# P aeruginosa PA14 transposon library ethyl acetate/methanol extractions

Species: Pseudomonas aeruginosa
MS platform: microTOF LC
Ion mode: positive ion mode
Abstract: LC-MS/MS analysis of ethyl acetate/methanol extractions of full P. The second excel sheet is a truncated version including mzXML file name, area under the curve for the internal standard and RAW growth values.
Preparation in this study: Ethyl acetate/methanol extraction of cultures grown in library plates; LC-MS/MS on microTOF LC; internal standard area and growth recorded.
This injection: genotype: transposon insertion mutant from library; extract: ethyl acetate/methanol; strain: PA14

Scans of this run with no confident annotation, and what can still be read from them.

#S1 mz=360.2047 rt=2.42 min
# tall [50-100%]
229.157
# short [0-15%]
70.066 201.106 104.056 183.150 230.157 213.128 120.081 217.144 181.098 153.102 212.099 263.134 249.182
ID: Tentative composition C17H30NO7+. The call may need more than this one scan.
Peak assignments: m/z 70.066 C4H8N+; m/z 120.081 C8H10N+; m/z 213.128 C15H17O+ (C2H13NO6 lost); m/z 217.144 C11H21O4+ (C6H9NO3 lost); m/z 229.157 C16H21O+ (CH9NO6 lost)

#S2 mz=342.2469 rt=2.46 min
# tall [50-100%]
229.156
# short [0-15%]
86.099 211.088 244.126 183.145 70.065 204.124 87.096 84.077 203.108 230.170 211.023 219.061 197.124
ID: Tentative composition C22H32NO2+. This scan alone may not settle the call.
Peak assignments: m/z 70.065 C4H8N+; m/z 203.108 C13H15O2+ (C9H17N lost); m/z 229.156 C16H21O+ (C6H11NO lost)

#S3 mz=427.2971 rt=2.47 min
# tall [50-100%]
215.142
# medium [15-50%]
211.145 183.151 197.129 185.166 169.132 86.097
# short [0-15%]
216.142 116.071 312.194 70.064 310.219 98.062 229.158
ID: C21H39N4O5+; most likely C21H38N4O5 as [M+H]+. No structure assigned. This scan alone may not settle the call.
Possible structures for C21H38N4O5 [M+H]+ (probability): 3% CC(C)CC(N)C(=O)NC(C(=O)N1CCCC1C(=O)NC(C(=O)O)C(C)C)C(C)C (in silico); 3% CC(C)CC(NC(=O)C(N)C(C)C)C(=O)N1CCCC1C(=O)NC(C(=O)O)C(C)C; 3% CCC(C)C(N)C(=O)NC(C(=O)N1CCCC1C(=O)NC(C(=O)O)C(C)C)C(C)C (in silico); 3% CCC(C)C(NC(=O)C(N)C(C)C)C(=O)N1CCCC1C(=O)NC(C(=O)O)C(C)C (in silico); 88% other
Peak assignments: m/z 70.064 C4H8N+; m/z 86.097 C5H12N+; m/z 116.071 C5H10NO2+; m/z 169.132 C9H17N2O+; m/z 185.166 C10H21N2O+; m/z 197.129 C10H17N2O2+; m/z 211.145 C11H19N2O2+; m/z 215.142 C15H19O+; m/z 229.158 C16H21O+ (C5H18N4O4 lost)

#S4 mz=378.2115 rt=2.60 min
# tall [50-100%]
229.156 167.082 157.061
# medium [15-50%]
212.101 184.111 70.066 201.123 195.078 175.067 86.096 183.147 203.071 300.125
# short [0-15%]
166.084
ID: Tentative composition C17H32NO8+. The call may need more than this one scan. Some main peaks are unassigned, so the spectrum may be mixed.

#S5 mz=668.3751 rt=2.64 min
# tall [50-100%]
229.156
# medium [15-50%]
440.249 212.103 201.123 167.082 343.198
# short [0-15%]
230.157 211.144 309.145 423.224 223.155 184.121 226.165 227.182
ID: Tentative composition C29H50N9O9+. This scan alone may not settle the call.
Peak assignments: m/z 167.082 C8H11N2O2+; m/z 211.144 C11H19N2O2+; m/z 227.182 C17H23+; m/z 229.156 C11H21N2O3+

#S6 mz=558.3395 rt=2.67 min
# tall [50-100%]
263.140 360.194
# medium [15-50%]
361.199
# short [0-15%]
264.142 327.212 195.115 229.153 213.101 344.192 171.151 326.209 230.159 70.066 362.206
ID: Tentative composition C28H44N7O5+. Another ion of the same compound would help confirm this.
Peak assignments: m/z 70.066 C4H8N+; m/z 195.115 C15H15+; m/z 213.101 C13H13N2O+; m/z 229.153 C11H21N2O3+; m/z 230.159 C9H20N5O2+; m/z 344.192 C14H26N5O5+; m/z 360.194 C19H26N3O4+ (C9H18N4O lost); m/z 362.206 C19H28N3O4+ (C9H16N4O lost)

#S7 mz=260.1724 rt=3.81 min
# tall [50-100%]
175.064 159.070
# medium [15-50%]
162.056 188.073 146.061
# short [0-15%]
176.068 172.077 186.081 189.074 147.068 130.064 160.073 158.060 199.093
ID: Likely calcium adduct ion: CaC15H26N+. This scan alone may not settle the call.

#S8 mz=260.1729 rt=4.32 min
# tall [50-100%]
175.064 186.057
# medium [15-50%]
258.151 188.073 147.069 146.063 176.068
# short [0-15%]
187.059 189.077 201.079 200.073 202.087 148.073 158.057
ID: Likely calcium adduct ion: CaC15H26N+. This scan alone may not settle the call.

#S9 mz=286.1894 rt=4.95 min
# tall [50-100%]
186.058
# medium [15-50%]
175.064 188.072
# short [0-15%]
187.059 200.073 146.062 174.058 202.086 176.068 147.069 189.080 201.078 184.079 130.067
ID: Likely calcium adduct ion: CaC17H28N+. This scan alone may not settle the call.

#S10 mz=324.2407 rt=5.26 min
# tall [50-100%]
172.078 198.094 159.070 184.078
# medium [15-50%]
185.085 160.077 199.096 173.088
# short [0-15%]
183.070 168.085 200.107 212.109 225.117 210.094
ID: Likely calcium adduct ion: CaC17H36N2O+.

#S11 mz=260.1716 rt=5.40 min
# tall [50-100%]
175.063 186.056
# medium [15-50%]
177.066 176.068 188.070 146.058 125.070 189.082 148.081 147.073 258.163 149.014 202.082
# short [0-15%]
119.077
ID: Likely calcium adduct ion: CaC15H26N+. This scan alone may not settle the call.

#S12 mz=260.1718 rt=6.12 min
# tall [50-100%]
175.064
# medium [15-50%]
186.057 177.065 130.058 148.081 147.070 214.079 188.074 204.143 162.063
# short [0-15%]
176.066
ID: Likely calcium adduct ion: CaC15H26N+. This scan alone may not settle the call.

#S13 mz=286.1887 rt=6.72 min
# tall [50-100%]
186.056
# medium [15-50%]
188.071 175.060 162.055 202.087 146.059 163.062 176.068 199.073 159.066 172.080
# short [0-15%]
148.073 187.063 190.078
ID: Likely calcium adduct ion: CaC17H28N+. This scan alone may not settle the call.

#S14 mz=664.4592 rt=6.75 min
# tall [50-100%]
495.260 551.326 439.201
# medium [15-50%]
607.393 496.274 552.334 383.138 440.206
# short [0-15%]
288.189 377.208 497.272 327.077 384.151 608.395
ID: Tentatively Tris(2,4-di-tert-butylphenyl)phosphate, CC(C)(C)c1ccc(OP(=O)(Oc2ccc(C(C)(C)C)cc2C(C)(C)C)Oc2ccc(C(C)(C)C)cc2C(C)(C)C)c(C(C)(C)C)c1 (C42H63O4P, [M+H]+). The selected precursor is its M+1 isotope peak.

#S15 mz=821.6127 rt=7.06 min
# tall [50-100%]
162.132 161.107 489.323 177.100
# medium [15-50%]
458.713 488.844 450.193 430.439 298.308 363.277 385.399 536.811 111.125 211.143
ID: Tentative composition C48H86O8P+. This scan alone may not settle the call.

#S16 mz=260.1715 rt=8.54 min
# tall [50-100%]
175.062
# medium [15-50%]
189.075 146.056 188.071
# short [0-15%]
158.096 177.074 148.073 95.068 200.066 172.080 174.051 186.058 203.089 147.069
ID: Likely calcium adduct ion: CaC15H26N+. This scan alone may not settle the call.
